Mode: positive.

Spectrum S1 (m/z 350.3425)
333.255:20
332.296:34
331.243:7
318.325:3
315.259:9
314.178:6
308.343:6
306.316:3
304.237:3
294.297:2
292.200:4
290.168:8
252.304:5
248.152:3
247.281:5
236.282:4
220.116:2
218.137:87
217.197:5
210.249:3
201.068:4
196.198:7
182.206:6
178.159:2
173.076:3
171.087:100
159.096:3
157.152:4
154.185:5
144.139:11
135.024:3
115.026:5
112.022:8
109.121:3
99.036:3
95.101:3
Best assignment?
Small ions: 144.139 C8H18NO+. No formula scored well. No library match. Eluted at 13.7 min.

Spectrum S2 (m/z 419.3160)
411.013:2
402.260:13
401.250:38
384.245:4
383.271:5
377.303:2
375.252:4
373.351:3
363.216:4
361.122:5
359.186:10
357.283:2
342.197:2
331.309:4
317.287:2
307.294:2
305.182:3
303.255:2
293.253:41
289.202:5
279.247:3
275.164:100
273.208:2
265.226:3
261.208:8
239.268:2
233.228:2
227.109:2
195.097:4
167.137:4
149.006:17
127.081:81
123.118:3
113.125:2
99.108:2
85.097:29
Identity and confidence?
Tentative composition C26H43O4+. Some main peaks are unassigned, so the spectrum may be mixed. Eluted at 13.7 min.

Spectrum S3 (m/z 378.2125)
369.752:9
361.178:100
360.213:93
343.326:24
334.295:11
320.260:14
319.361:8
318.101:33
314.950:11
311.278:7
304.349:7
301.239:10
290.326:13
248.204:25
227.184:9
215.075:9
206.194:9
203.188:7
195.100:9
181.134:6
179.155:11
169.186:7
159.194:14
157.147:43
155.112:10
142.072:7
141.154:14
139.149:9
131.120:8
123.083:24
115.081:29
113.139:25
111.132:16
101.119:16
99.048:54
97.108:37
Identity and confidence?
Tentative composition C17H32NO8+. A better scan would help confirm this. Some main peaks are unassigned, so the spectrum may be mixed. Eluted at 13.5 min.

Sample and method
Acquired on: LTQ Velos ETD
Method: LC-MS/MS lipidomics positive mode
Run type: pooled QC
Dataset: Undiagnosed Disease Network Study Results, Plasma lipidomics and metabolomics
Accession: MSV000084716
